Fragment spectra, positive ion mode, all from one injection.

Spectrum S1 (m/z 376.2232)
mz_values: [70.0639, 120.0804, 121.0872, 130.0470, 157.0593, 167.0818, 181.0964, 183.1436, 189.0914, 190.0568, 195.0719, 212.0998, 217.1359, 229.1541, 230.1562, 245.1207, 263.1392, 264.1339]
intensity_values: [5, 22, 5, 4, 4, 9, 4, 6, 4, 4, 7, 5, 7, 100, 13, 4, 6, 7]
assignment: ["C4H8N+", "C8H10N+", "C5H13O3+", null, "C6H9N2O3+", "C8H11N2O2+", null, null, "C12H13O2+ loss of C8H17N3O2", null, null, null, "C13H17N2O+ loss of C7H13NO3", "C11H21N2O3+ loss of C9H9NO", null, null, "C14H19N2O3+ loss of C6H11NO", "C13H18N3O3+ loss of C7H12O"]
Assignment: Tentative composition C20H30N3O4+. Estimated probability 0.58. Retention time: 2.6 min.
Candidates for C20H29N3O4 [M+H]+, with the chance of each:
- Phe-Pro-Ile, CCC(C)C(NC(=O)C1CCCN1C(=O)C(N)Cc1ccccc1)C(=O)O (0.31)
- CC(C)C(NC(=O)C1CCN(C(=O)C(N)Cc2ccccc2)CC1)C(=O)O (0.12)
- none of these (0.57)

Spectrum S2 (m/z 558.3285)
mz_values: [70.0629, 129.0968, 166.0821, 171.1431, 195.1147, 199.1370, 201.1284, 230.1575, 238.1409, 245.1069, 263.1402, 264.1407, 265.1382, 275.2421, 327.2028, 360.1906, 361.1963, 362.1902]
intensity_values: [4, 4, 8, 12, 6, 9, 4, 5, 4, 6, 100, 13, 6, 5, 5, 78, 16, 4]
assignment: [null, null, "C4H12N3O4+", null, null, null, null, null, null, "C17H13N2+", null, null, "C10H21N2O6+", "C13H31N4O2+", null, null, null, null]
Assignment: C29H44N5O6+; most likely C29H43N5O6 as [M+H]+. No structure assigned. This scan alone may not settle the call. Estimated probability 0.85. Retention time: 2.7 min.

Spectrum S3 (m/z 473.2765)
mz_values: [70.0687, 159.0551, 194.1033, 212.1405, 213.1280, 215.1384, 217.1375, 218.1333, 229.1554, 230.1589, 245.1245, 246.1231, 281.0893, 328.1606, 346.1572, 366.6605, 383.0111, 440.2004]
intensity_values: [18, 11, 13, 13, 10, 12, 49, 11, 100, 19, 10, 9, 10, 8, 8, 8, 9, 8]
assignment: [null, "C9H7N2O+", "C7H16NO5+", "C10H18N3O2+", "C15H17O+", "C10H19N2O3+", null, null, "C11H21N2O3+", null, "C9H17N4O4+", "C13H16N3O2+", "C11H13N4O5+ loss of C14H24", null, null, null, null, null]
Assignment: C25H37N4O5+; most likely C25H36N4O5 as [M+H]+. No structure assigned. Class: Polypeptides. This scan alone may not settle the call. Estimated probability 0.89. Retention time: 2.7 min.
Candidates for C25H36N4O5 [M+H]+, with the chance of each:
- CCC(C)C(NC(=O)C1CCCN1C(=O)C(Cc1ccccc1)NC(=O)C1CCCN1)C(=O)O (in silico) (0.15)
- CC(C)CC(NC(=O)C1CCCN1C(=O)C(Cc1ccccc1)NC(=O)C1CCCN1)C(=O)O (in silico) (0.03)
- none of these (0.82)

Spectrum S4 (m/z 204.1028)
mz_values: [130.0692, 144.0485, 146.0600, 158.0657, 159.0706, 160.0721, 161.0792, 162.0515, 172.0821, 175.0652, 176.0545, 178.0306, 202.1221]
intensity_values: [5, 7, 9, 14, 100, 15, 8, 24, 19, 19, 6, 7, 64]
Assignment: Ion formula C12H14NO2+; adduct and structure open. This scan alone may not settle the call. Some main peaks are unassigned, so the spectrum may be mixed. Retention time: 2.8 min.

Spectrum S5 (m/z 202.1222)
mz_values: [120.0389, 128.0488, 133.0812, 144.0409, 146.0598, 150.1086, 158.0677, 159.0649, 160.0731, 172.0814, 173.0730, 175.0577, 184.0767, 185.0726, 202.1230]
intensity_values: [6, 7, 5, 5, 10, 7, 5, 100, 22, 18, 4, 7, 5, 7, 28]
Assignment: Tentative composition C13H16NO+. This scan alone may not settle the call. Some main peaks are unassigned, so the spectrum may be mixed. Retention time: 2.8 min.

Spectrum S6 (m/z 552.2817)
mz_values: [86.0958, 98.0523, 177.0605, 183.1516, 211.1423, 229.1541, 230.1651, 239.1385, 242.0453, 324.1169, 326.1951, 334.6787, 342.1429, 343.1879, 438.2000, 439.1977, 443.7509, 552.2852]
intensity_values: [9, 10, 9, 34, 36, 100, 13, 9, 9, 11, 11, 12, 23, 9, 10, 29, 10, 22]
assignment: ["C5H12N+", null, null, null, null, null, null, null, null, null, null, null, null, null, null, null, null, "C27H39N5NaO6+ (precursor)"]
Assignment: [M+Na]+ of C27H39N5O6; a weak lead is CCC(C)C(NC(=O)C1CCCN1C(=O)CNC(=O)C1CCCN1C(=O)C(N)Cc1ccccc1)C(=O)O or something close to it. Class: Polypeptides. Another ion of the same compound would help confirm this. Estimated probability 0.51. Retention time: 2.8 min.

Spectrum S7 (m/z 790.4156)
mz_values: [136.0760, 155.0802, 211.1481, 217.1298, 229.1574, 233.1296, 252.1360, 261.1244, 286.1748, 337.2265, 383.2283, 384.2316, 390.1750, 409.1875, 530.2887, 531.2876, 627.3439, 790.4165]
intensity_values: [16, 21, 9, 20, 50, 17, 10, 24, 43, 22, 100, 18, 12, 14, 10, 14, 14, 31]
assignment: ["C8H10NO+", null, "C16H19+", "C8H17N4O3+", "C16H21O+", "C13H17N2O2+", null, null, null, null, null, null, null, null, null, null, null, "C41H56N7O9+ (precursor)"]
Assignment: [M+H]+ of C41H55N7O9; a weak lead is CCC(C)C(NC(=O)C1CCCN1C(=O)CNC(=O)C1CCCN1C(=O)C(Cc1ccccc1)NC(=O)C1CCCN1C(=O)C(N)Cc1ccc(O)cc1)C(=O)O or something close to it. Estimated probability 0.65. Retention time: 2.9 min.
Candidates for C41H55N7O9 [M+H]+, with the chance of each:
- CCC(C)C(NC(=O)C1CCCN1C(=O)CNC(=O)C1CCCN1C(=O)C(Cc1ccccc1)NC(=O)C1CCCN1C(=O)C(N)Cc1ccc(O)cc1)C(=O)O (0.65)
- none of these (0.35)

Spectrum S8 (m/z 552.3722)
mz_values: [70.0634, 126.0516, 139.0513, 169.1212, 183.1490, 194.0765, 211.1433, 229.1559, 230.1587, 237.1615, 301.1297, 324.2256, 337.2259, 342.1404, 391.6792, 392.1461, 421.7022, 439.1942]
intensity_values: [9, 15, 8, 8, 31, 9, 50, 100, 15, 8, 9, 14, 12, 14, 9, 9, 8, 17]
assignment: ["C4H8N+", null, "C6H7N2O2+", "C10H17O2+", "C10H19N2O+", "C5H12N3O5+", "C11H19N2O2+", null, null, null, "C15H17N4O3+", null, "C17H29N4O3+", "C13H20N5O6+", null, null, null, null]
Assignment: Tentative composition C28H50N5O6+. Estimated probability 0.58. Retention time: 2.9 min.
Candidates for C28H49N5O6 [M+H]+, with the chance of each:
- CCC(C)C(N)C(=O)N1CCCC1C(=O)NC(C(=O)N1CCCC1C(=O)NC(C(=O)O)C(C)CC)C(C)CC (in silico) (0.20)
- none of these (0.80)

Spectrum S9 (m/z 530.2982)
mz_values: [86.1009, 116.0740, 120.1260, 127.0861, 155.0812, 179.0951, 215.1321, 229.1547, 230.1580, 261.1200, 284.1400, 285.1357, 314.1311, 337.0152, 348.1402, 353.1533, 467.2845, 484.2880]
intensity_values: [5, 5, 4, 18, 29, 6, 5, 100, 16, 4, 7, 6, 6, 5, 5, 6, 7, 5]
assignment: [null, null, null, "C6H11N2O+", "C7H11N2O2+", null, null, "C11H21N2O3+", null, "C9H17N4O5+", null, null, "C13H20N3O6+", null, "C18H22NO6+ loss of C9H18N4", null, null, "C26H38N5O4+ loss of CH2O2"]
Assignment: [M+H]+ of C27H39N5O6; a weak lead is CCC(C)C(NC(=O)C1CCCN1C(=O)CNC(=O)C1CCCN1C(=O)C(N)Cc1ccccc1)C(=O)O or something close to it. Class: Polypeptides. This scan alone may not settle the call. Estimated probability 0.51. Retention time: 3.0 min.
Candidates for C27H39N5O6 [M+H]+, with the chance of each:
- CCC(C)C(NC(=O)C1CCCN1C(=O)CNC(=O)C1CCCN1C(=O)C(N)Cc1ccccc1)C(=O)O (0.29)
- CC(C)CC(NC(=O)C1CCCN1C(=O)CNC(=O)C1CCCN1C(=O)C(N)Cc1ccccc1)C(=O)O (in silico) (0.07)
- CCC(C)C(NC(=O)C1CCCN1C(=O)C(Cc1ccccc1)NC(=O)C1CCCN1C(=O)CN)C(=O)O (0.03)
- none of these (0.61)

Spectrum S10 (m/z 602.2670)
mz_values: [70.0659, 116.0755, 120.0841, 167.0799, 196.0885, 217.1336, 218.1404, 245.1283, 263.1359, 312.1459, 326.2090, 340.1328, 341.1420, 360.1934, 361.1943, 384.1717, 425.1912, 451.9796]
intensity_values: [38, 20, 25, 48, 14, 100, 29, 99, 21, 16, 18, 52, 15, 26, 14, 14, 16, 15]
assignment: ["C4H8N+", null, "C5H14NS+", null, null, "C13H17N2O+", null, "C14H17N2O2+", null, null, null, null, null, null, null, null, null, null]
Assignment: C29H40N5O7S+; most likely C29H39N5O7S as [M+H]+. No structure assigned. This scan alone may not settle the call. Estimated probability 0.86. Retention time: 3.0 min.
Candidates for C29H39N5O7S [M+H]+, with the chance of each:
- CSCCC(NC(=O)C1CCC(=O)N1)C(=O)N1CCCC1C(=O)NC(Cc1ccccc1)C(=O)N1CCCC1C(=O)O (in silico) (0.18)
- none of these (0.82)

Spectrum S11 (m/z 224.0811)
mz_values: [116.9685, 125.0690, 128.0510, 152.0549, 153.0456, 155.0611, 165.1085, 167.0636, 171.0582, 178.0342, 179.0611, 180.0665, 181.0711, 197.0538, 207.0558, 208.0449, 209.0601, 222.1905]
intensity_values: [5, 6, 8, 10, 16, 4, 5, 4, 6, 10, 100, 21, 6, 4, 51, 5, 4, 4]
assignment: [null, null, "C9H6N+ loss of C4H4N2O", null, null, "C10H7N2+ loss of C3H3NO", null, null, null, null, "C12H7N2+ loss of CH3NO", null, null, null, "C13H7N2O+ loss of NH3", null, null, null]
Assignment: Likely phenazine-1-carboxamide, NC(=O)c1cccc2nc3ccccc3nc12 (C13H9N3O, [M+H]+). Class: Diazanaphthalenes. Estimated probability 0.74. Retention time: 3.1 min.
Candidates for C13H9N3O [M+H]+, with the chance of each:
- phenazine-1-carboxamide, NC(=O)c1cccc2nc3ccccc3nc12 (0.74)
- none of these (0.26)

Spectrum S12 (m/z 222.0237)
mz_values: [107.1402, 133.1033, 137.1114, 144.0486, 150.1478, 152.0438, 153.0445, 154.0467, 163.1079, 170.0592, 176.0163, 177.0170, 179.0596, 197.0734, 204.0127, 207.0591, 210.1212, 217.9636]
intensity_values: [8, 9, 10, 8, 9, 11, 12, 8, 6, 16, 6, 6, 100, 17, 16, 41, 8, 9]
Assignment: Probably not a sample metabolite as such: calcium adduct ion, CaC9H12NOS+. Estimated probability 0.74. Retention time: 3.3 min.

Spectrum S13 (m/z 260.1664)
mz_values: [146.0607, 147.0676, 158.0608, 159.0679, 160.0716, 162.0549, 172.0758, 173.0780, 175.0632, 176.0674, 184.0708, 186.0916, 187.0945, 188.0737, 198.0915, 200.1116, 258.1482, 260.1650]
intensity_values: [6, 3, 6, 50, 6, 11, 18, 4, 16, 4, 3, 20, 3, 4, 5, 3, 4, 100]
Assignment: Probably not a sample metabolite as such: calcium adduct ion, CaC15H26N+. Estimated probability 0.70. Retention time: 3.5 min.

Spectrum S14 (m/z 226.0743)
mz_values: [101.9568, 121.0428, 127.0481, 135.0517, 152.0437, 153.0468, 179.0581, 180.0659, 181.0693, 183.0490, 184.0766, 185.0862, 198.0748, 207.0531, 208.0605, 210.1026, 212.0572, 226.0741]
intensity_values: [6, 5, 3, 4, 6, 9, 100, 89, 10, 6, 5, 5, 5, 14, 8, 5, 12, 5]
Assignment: Probably not a sample metabolite as such: calcium adduct ion, CaC6H18O6+. Estimated probability 0.83. Retention time: 3.6 min.

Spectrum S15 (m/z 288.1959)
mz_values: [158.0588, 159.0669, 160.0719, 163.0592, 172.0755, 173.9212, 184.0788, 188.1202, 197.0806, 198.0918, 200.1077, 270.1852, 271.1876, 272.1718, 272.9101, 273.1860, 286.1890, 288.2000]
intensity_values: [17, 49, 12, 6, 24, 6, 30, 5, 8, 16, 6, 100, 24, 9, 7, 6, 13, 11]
assignment: ["C10H8NO+ loss of C8H18O", null, null, null, "C11H10NO+ loss of C7H16O", null, null, null, null, null, "C13H14NO+ loss of C5H12O", "C18H24NO+ loss of H2O", null, null, null, null, null, null]
Assignment: Tentative composition C18H26NO2+. This scan alone may not settle the call. Estimated probability 0.71. Retention time: 3.8 min.

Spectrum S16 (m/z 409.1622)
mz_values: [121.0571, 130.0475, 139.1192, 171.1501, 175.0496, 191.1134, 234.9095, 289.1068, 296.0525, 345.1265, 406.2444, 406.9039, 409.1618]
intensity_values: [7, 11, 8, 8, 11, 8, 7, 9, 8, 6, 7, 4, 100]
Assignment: Tentative composition C22H26NaO6+. This scan alone may not settle the call. Retention time: 4.0 min.

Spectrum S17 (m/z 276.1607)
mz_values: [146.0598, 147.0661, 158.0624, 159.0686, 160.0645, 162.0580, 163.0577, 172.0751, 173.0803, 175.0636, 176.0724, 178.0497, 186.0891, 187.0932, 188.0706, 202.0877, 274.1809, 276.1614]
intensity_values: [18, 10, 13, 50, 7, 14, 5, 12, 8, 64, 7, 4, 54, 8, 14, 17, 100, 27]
assignment: ["C9H8NO+ loss of C7H14O2", null, null, null, null, null, null, "C11H10NO+ loss of C5H12O2", null, null, "C10H10NO2+ loss of C6H12O", "C9H8NO3+ loss of C7H14", "C12H12NO+ loss of C4H10O2", null, "C11H10NO2+ loss of C5H12O", "C12H12NO2+ loss of C4H10O", null, "C16H22NO3+ (precursor)"]
Assignment: Tentative composition C16H22NO3+. This scan alone may not settle the call. Estimated probability 0.62. Retention time: 4.2 min.
Candidates, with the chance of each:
- 2-heptyl-1,3-dihydroxyquinolin-4-one, CCCCCCCc1c(O)c(=O)c2ccccc2n1O as [M+H]+ (0.08)
- 1-hydroxy-2-(7-hydroxyheptyl)quinolin-1-ium-4-ol, OCCCCCCCc1cc(O)c2ccccc2[n+]1O as [M+H]+ (0.06)
- 3-hydroxy-2-(7-hydroxyheptyl)-1H-quinolin-4-one, OCCCCCCCc1nc2ccccc2c(O)c1O as [M+H]+ (in silico) (0.06)
- none of these (0.80)

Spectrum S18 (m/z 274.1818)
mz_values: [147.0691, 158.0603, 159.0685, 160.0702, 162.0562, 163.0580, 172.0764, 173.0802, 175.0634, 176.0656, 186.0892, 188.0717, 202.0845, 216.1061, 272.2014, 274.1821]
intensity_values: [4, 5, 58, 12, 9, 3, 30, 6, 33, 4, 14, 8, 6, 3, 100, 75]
assignment: [null, "C10H8NO+ loss of C7H16O", null, null, "C9H8NO2+ loss of C8H16", null, "C11H10NO+ loss of C6H14O", null, null, null, "C12H12NO+ loss of C5H12O", "C11H10NO2+ loss of C6H14", "C12H12NO2+ loss of C5H12", null, null, "C17H24NO2+ (precursor)"]
Assignment: C17H24NO2+; most likely C17H23NO2 as [M+H]+. No structure assigned. Class: Quinolines and derivatives. Estimated probability 0.96. Retention time: 4.2 min.
Candidates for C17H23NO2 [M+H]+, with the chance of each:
- 1-hydroxy-2-octylquinolin-4-one, CCCCCCCCc1cc(=O)c2ccccc2n1O (0.11)
- 3-hydroxy-2-octyl-1H-quinolin-4-one, CCCCCCCCc1nc2ccccc2c(O)c1O (in silico) (0.11)
- 2-heptyl-1-methoxy-4(1H)-quinolinone, CCCCCCCc1cc(=O)c2ccccc2n1OC (0.07)
- CCCCCCCc1[nH]c2ccccc2c(=O)c1OC (in silico) (0.03)
- none of these (0.68)

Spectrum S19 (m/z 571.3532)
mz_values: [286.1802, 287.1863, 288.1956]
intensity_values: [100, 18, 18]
assignment: ["C18H24NO2+", null, "C18H26NO2+"]
Assignment: Tentative composition C36H47N2O4+. Another ion of the same compound would help confirm this. Estimated probability 0.64. Retention time: 4.3 min.

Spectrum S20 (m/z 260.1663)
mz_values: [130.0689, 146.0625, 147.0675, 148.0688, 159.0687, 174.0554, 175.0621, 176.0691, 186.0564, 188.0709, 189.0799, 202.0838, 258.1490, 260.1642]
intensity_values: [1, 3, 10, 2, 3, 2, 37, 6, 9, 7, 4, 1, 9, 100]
assignment: [null, null, null, null, null, "C10H8NO2+ loss of C6H14", null, "C10H10NO2+ loss of C6H12", null, "C11H10NO2+ loss of C5H12", null, null, null, "C16H22NO2+ (precursor)"]
Assignment: [M+H]+ of C16H21NO2; best candidate, uncertain: 2-heptyl-3-hydroxy-4(1H)-Quinolone, CCCCCCCc1nc2ccccc2c(O)c1O. Estimated probability 0.53. Retention time: 4.4 min.
Candidates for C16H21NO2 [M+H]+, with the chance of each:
- 2-heptyl-3-hydroxy-4(1H)-Quinolone, CCCCCCCc1nc2ccccc2c(O)c1O (0.53)
- none of these (0.47)

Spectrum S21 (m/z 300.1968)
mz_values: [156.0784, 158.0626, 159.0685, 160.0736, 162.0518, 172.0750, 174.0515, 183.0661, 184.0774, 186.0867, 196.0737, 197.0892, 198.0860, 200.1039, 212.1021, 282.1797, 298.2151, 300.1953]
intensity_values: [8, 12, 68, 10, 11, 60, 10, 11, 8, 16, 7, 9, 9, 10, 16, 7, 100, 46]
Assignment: Ion formula C19H26NO2+; adduct and structure open. This scan alone may not settle the call. Retention time: 4.4 min.

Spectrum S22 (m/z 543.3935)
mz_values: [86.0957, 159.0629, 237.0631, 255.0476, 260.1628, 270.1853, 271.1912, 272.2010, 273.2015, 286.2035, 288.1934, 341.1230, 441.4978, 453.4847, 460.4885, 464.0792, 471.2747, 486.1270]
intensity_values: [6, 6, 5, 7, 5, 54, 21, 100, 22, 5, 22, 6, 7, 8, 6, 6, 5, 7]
assignment: ["C5H12N+", null, "C14H9N2O2+", null, "C16H22NO2+", "C18H24NO+", null, "C18H26NO+", null, null, "C18H26NO2+", null, null, null, null, null, null, null]
Assignment: Tentative composition C36H51N2O2+. Estimated probability 0.82. Retention time: 4.5 min.

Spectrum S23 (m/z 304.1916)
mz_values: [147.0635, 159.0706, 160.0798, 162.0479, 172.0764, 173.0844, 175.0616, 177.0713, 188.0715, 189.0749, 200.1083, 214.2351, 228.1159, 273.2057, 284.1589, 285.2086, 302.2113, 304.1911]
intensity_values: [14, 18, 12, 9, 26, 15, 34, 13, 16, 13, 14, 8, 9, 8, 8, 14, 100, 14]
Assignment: Tentative composition C18H26NO3+. This scan alone may not settle the call. Some main peaks are unassigned, so the spectrum may be mixed. Retention time: 4.7 min.

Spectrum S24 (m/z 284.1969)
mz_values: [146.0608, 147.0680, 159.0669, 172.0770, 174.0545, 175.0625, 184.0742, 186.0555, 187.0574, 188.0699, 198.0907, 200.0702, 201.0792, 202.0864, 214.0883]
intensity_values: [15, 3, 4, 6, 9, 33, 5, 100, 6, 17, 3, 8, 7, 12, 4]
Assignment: Probably not a sample metabolite as such: calcium adduct ion, CaC13H30N3O+. Estimated probability 0.91. Retention time: 4.8 min.

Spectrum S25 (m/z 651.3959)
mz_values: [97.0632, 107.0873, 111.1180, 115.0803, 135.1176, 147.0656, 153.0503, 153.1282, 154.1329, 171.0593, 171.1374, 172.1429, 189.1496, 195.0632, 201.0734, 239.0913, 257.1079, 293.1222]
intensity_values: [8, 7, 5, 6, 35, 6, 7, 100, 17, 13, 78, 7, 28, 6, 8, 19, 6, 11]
assignment: ["C6H9O+", "C8H11+", "C8H15+", null, "C10H15+", "C6H11O4+", null, "C10H17O+", null, null, "C10H19O2+", null, "C10H21O3+", "C10H11O4+", "C9H13O5+", "C12H15O5+", null, "C12H21O8+"]
Assignment: [M+H]+ of C32H58O13; a weak lead is Rha-Rha-C10-C10, CCCCCCCC(CC(=O)O)OC(=O)CC(CCCCCCC)OC1OC(C)C(O)C(O)C1OC1OC(C)C(O)C(O)C1O or something close to it. Class: Fatty Acyls. Estimated probability 0.59. Retention time: 4.8 min.
Candidates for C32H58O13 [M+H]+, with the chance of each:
- Rha-Rha-C10-C10, CCCCCCCC(CC(=O)O)OC(=O)CC(CCCCCCC)OC1OC(C)C(O)C(O)C1OC1OC(C)C(O)C(O)C1O (0.59)
- CCCCCCCC(CC(=O)O)OC(=O)CC(CCCCCCC)OC1OC(C)C(O)C(OC2OC(C)C(O)C(O)C2O)C1O (0.12)
- none of these (0.29)

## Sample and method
Organism: Pseudomonas aeruginosa
MS platform: microTOF LC
Study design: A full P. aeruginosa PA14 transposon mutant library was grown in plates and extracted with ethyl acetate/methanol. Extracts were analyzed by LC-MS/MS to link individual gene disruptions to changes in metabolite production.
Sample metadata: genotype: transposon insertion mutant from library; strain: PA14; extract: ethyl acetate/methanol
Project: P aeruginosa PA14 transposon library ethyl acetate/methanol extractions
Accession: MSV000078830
